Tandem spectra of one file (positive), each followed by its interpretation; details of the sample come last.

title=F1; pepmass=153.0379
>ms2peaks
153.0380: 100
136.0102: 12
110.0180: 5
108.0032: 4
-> Tentative composition C4H9O6+. Another ion of the same compound would help confirm this. Retention time: 21 s.

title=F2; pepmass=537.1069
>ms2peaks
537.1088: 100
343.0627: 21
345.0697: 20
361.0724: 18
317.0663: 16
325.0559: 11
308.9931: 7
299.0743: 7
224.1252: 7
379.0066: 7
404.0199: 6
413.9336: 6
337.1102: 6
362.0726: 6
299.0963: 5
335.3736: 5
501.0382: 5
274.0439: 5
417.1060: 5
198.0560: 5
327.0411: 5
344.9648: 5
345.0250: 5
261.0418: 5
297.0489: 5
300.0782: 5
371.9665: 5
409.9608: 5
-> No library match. No formula scored well. Losses from the precursor: C6H8O6 to 361.0724. Retention time: 157 s.

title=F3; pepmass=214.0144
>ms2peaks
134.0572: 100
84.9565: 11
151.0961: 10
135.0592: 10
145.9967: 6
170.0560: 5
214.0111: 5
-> The ion is C8H8NO4S+. This scan alone may not settle the call. Much of the strong signal is not assigned to this ion. Retention time: 85 s.

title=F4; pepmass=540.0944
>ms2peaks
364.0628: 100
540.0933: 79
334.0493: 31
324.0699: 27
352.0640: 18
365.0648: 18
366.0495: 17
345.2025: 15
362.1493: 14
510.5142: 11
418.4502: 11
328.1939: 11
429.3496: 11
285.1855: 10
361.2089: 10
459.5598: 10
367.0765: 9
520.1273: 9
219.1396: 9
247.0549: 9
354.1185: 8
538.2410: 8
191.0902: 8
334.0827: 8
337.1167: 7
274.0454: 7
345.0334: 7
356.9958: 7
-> Tentative composition C24H21ClFN3NaO7+. Estimated probability 0.59. Retention time: 169 s.
Structure candidates for C24H21ClFN3O7 [M+Na]+, most likely first: 40% 1-hydroxymidazolam beta-glucuronide, O=C(O)C1OC(OCc2ncc3n2-c2ccc(Cl)cc2C(c2ccccc2F)=NC3)C(O)C(O)C1O; 8% 4-hydroxymidazolam beta-glucuronide, Cc1ncc2n1-c1ccc(Cl)cc1C(c1ccccc1F)=NC2OC1OC(C(=O)O)C(O)C(O)C1O; 52% something else
Peak assignments: 540.0933: precursor; 191.0902: C8H15O5+

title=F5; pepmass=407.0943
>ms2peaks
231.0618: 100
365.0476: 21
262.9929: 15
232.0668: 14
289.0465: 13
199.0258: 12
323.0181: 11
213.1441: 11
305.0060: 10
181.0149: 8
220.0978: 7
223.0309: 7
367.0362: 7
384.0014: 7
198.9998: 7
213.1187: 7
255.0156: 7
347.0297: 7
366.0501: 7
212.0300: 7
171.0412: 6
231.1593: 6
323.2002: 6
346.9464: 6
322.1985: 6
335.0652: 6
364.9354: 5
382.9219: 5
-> C17H20NaO10+; most likely C17H20O10 as [M+Na]+. No structure assigned. Another ion of the same compound would help confirm this. Estimated probability 0.86. Retention time: 137 s.
Peak assignments: 365.0476: C14H14NaO10+ (loss of C3H6); 231.0618: C11H12NaO4+; 171.0412: C9H8NaO2+

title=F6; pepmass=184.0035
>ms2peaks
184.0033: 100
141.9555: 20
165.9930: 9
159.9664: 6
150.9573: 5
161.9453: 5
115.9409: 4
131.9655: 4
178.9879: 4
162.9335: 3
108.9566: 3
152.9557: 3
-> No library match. No formula scored well. Losses from the precursor: H2O to 165.9930, C3H6 to 141.9555, C5H8 to 115.9409. Retention time: 59 s.

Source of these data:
Species: Homo sapiens
Instrument: maXis
Clinical group: healthy
Material: urine
Title: DrugMetabolism
Repository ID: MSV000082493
